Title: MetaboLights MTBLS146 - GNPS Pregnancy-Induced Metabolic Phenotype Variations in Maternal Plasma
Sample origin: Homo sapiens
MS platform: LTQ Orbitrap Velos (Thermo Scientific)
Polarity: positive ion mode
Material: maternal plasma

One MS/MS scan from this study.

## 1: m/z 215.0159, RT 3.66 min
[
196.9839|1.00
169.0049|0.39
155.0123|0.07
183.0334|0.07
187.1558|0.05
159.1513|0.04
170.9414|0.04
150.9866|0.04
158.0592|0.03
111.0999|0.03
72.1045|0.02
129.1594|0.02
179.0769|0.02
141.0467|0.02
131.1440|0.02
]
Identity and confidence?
Ion formula C6H8NaO7+; adduct and structure open. A better scan would help confirm this. Much of the strong signal is not assigned to this ion.
